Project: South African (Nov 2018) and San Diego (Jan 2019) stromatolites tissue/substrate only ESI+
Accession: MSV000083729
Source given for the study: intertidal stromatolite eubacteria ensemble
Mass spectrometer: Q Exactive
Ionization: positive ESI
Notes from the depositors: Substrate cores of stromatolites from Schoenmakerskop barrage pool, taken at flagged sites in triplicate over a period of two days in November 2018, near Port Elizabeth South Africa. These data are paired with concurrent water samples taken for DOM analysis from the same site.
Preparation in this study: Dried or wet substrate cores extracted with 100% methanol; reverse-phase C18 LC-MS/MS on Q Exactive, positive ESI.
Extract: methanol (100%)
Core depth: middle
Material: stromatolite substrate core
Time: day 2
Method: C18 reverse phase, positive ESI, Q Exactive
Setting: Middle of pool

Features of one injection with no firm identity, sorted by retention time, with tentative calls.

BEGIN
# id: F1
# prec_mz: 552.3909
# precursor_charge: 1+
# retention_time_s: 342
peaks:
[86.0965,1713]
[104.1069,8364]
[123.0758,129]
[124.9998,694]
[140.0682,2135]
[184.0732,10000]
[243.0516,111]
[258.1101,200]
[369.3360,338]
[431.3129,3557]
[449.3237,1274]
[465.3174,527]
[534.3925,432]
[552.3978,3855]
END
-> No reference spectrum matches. No confident formula. Small ions: 104.1069 C5H14NO+, 86.0965 C5H12N+.

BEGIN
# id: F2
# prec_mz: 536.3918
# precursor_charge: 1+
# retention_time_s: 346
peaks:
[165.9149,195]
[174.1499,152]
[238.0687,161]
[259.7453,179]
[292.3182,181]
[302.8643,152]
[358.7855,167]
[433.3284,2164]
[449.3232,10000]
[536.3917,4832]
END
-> Best ion formula, uncertain: C29H55NNaO6+. A better scan would help confirm this. Estimated probability 0.76.
Annotated peaks: 433.3284 = C25H46NaO4+ loss of C4H9NO2; 449.3232 = C25H46NaO5+ loss of C4H9NO; 536.3917 = precursor

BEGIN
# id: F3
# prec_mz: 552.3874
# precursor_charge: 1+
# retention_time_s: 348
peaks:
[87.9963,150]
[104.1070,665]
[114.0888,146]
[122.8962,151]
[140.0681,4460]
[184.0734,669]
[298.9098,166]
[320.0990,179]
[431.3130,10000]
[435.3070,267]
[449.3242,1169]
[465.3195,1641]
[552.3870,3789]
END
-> Best ion formula, uncertain: C29H55NNaO7+. Estimated probability 0.50.
Annotated peaks: 104.1070 = C5H14NO+; 140.0681 = C5H11NNaO2+; 431.3130 = C25H44NaO4+ loss of C4H11NO3; 552.3870 = precursor

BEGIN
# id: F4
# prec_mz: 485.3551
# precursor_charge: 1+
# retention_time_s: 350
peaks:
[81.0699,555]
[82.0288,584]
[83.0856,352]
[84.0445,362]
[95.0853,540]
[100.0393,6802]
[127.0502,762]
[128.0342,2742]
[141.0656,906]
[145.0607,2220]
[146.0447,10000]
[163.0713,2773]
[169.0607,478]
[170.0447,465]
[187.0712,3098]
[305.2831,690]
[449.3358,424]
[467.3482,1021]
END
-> Best ion formula, uncertain: C26H49N2O6+. Estimated probability 0.70.
Annotated peaks: 81.0699 = C6H9+; 82.0288 = C4H4NO+; 95.0853 = C7H11+; 100.0393 = C4H6NO2+; 127.0502 = C5H7N2O2+; 128.0342 = C5H6NO3+; 141.0656 = C6H9N2O2+; 145.0607 = C5H9N2O3+; 146.0447 = C5H8NO4+; 163.0713 = C5H11N2O4+; 169.0607 = C7H9N2O3+; 170.0447 = C7H8NO4+; 187.0712 = C7H11N2O4+; 305.2831 = C21H37O+ loss of C5H12N2O5; 449.3358 = C26H45N2O4+ loss of 2 H2O; 467.3482 = C26H47N2O5+ loss of H2O

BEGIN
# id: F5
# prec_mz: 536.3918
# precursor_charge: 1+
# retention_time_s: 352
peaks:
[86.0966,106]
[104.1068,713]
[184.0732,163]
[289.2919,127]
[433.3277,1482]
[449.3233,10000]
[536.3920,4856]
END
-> Best ion formula, uncertain: C29H55NNaO6+. A better scan would help confirm this. Estimated probability 0.76.
Annotated peaks: 104.1068 = C5H14NO+; 433.3277 = C25H46NaO4+ loss of C4H9NO2; 449.3233 = C25H46NaO5+ loss of C4H9NO; 536.3920 = precursor

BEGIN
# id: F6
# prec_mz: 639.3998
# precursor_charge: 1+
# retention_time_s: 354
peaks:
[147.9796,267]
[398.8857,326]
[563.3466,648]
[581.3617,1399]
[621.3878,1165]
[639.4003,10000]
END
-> Best ion formula, uncertain: C40H56NaO5+. Another ion of the same compound would help confirm this.

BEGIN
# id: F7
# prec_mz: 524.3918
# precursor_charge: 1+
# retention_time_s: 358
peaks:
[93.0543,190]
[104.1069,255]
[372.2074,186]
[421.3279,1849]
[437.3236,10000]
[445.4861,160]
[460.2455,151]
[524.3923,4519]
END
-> Best ion formula, uncertain: C28H55NNaO6+. A better scan would help confirm this. Estimated probability 0.83.
Annotated peaks: 421.3279 = C24H46NaO4+ loss of C4H9NO2; 437.3236 = C24H46NaO5+ loss of C4H9NO; 524.3923 = precursor

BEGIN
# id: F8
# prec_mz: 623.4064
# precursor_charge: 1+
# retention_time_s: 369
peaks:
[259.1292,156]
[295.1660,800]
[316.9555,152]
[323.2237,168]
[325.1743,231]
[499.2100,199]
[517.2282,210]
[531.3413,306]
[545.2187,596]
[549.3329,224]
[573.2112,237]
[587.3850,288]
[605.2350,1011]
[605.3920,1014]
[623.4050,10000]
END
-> The ion is C40H56NaO4+. A better scan would help confirm this.
